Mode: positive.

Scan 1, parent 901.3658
218.054 7
258.112 10 C15H16NO3+
324.091 7
352.254 7
421.977 8
465.191 8
578.536 8
595.204 10
597.213 8
606.704 8
611.233 10
628.223 9
638.224 12
726.299 8
748.110 7
812.189 7
886.333 8
901.366 100 precursor
Best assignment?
Tentative composition C48H54N4NaO12+. This ion alone may not settle the call. (p = 0.73). RT 4.0 min.

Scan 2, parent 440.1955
109.101 4 C8H13+
117.033 4
145.028 8 C9H5O2+
149.060 4 C9H9O2+
177.055 100 C10H9O3+
178.059 11
179.057 6
221.058 3
265.163 3
291.133 4
293.083 3
311.176 3
319.059 3
325.107 14 C19H17O5+
351.085 4
391.130 3
Identity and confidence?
Tentative composition C21H30NO9+. This scan alone may not settle the call. (p = 0.64). RT 4.1 min.

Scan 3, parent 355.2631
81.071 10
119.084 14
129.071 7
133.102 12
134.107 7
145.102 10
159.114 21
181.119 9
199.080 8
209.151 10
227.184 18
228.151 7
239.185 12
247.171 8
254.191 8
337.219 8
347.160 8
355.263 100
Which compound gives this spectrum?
Tentative composition C24H35O2+. RT 4.2 min.

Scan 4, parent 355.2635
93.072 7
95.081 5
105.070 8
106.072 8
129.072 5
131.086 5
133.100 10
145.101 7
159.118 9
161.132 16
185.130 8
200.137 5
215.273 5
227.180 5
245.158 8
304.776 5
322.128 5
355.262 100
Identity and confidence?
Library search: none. No confident formula. Small ions: 159.118 C12H15+, 145.101 C11H13+, 131.086 C10H11+, 105.070 C8H9+. RT 4.2 min.

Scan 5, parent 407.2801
159.116 15 C12H15+
199.149 13 C15H19+
209.116 11 C12H17O3+
211.148 12 C16H19+
213.174 17
231.175 15 C16H23O+
243.139 30
245.155 21 C16H21O2+
307.242 20 C23H31+
335.235 28 C24H31O+ (H8O4 lost)
337.238 11 C20H33O4+ (C4H6O lost)
353.248 100 C24H33O2+ (3 H2O lost)
354.250 32
371.258 39 C24H35O3+ (2 H2O lost)
372.257 12
389.271 66 C24H37O4+ (H2O lost)
390.272 13
407.276 31 precursor
What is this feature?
Tentatively 3-alpha-7-beta-12-keto, CC(CCC(=O)O)C1CCC2C3C(O)CC4CC(O)CCC4(C)C3CC(=O)C12C (C24H38O5, [M+H]+). Class: Steroids and steroid derivatives. (p = 0.54). RT 4.3 min.
Candidates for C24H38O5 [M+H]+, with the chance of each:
  3-alpha-7-beta-12-keto, CC(CCC(=O)O)C1CCC2C3C(O)CC4CC(O)CCC4(C)C3CC(=O)C12C, p=54%
  3alpha,12beta-Dihydroxy-11-oxo-5beta-cholan-24-oic Acid, CC(CCC(=O)O)C1CCC2C3CCC4CC(O)CCC4(C)C3C(=O)C(O)C12C, p=5%
  CC(CCC(=O)O)C1CC(=O)C2C3CCC4CC(O)CCC4(C)C3CC(O)C12C, p=4%
  not listed, p=37%

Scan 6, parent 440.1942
144.083 5
145.031 30
149.057 6
177.055 100 C10H9O3+
178.054 17
197.127 5
240.079 5 C18H10N+
261.131 6
267.089 6
291.130 10
296.777 5
297.122 5
308.062 9
325.112 12
351.086 12
413.206 6
437.221 6
440.190 8 precursor
Identity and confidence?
Tentative composition C21H30NO9+. This scan alone may not settle the call. (p = 0.75). RT 4.1 min.

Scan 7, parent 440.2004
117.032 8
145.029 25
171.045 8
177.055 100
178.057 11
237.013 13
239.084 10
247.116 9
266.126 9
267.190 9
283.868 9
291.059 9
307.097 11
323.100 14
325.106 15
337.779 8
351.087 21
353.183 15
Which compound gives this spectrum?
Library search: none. No confident formula. RT 4.0 min.

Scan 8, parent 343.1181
137.061 12 C8H9O2+
143.049 8 C10H7O+
177.069 7 C14H9+
182.096 7
201.058 10
205.068 9
222.066 16
233.060 12 C16H9O2+
247.077 7 C17H11O2+ (C2H8O4 lost)
265.085 30 C17H13O3+ (C2H6O3 lost)
267.071 10
292.073 15
293.082 25 C18H13O4+ (CH6O2 lost)
297.115 25
307.095 24 C19H15O4+ (2 H2O lost)
325.106 100 C19H17O5+ (H2O lost)
326.114 21
343.123 8
What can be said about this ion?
Tentatively Decarboxylated 8,5'-diferulic acid, COc1cc(C=Cc2cc(C=CC(=O)O)cc(OC)c2O)ccc1O (C19H18O6, [M+H]+). (p = 0.50). RT 4.1 min.
Candidates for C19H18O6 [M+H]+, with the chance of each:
  Decarboxylated 8,5'-diferulic acid, COc1cc(C=Cc2cc(C=CC(=O)O)cc(OC)c2O)ccc1O, p=50%
  COc1cc(C=Cc2cc(O)c(OC)cc2C=CC(=O)O)ccc1O, p=19%
  COc1cc(O)c(C=CC(=O)O)c(C=Cc2ccc(OC)c(O)c2)c1, p=10%
  not listed, p=21%

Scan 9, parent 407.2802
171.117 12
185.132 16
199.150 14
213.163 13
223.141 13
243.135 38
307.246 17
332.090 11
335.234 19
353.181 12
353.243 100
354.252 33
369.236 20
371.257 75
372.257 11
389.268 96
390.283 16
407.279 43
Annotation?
Composition C24H39O5+; not identified further. This scan alone may not settle the call. RT 4.3 min.

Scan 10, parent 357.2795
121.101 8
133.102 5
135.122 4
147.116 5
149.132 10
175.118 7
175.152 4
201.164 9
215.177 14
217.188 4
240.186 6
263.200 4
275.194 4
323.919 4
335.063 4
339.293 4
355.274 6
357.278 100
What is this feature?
Tentative composition C24H37O2+. RT 4.4 min.

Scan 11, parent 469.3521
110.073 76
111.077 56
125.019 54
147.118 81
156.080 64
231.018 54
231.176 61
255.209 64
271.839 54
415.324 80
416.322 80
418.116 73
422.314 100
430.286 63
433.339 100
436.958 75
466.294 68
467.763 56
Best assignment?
Tentative composition C27H49O6+. RT 4.2 min.

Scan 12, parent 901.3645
223.014 7
263.143 7 C19H19O+
274.990 8
285.017 7
325.114 10
341.152 7
430.082 7
455.257 8
606.293 7
612.253 8
649.944 8
717.393 7
736.007 9
765.300 9
842.356 7
886.337 7
897.855 7
901.367 100 precursor
Best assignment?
Likely formula C48H54N4O12 ([M+Na]+, ion C48H54N4NaO12+). This ion alone may not settle the call. (p = 0.77). RT 4.1 min.

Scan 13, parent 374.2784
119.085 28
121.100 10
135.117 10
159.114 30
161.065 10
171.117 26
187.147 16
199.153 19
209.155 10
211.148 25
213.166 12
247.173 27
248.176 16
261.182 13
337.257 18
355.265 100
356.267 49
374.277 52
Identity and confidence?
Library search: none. No confident formula. Small ions: 135.117 C10H15+. RT 4.2 min.

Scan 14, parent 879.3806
145.027 17
177.055 76 C10H9O3+
248.136 18
291.132 17
295.097 20
307.101 16
308.067 13 C16H10N3O4+
309.075 15
316.173 12 C10H26N3O8+
323.094 13
325.109 19
326.111 11
351.090 28
352.087 13
439.191 16
704.335 14
764.672 12
879.379 100 precursor
Which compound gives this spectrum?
Likely formula C48H54N4O12 ([M+H]+, ion C48H55N4O12+). This scan alone may not settle the call. (p = 0.82). RT 4.1 min.

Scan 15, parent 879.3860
145.029 13 C9H5O2+
177.056 54
178.058 26
207.111 9 C11H15N2O2+
265.156 18 C14H21N2O3+
291.132 33
293.079 10
323.089 17
325.103 20
351.082 20
353.096 10
439.189 17
457.729 12
512.543 9
703.328 23
858.368 10
877.359 11
879.385 100 precursor
Best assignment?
Likely formula C48H54N4O12 ([M+H]+, ion C48H55N4O12+). This scan alone may not settle the call. (p = 0.78). RT 4.1 min.

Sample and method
Organism or sample type: Homo sapiens
Mass spectrometer: impact
Preparation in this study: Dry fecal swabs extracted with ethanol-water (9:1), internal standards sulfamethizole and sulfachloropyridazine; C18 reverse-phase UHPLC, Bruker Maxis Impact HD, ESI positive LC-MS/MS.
Run details: clinical group: healthy; method: C18 reverse phase, ESI positive, Maxis Impact HD; time: day 24; material: feces; extract: ethanol-water (9:1)
Dataset: Malawi Legume Study
Repository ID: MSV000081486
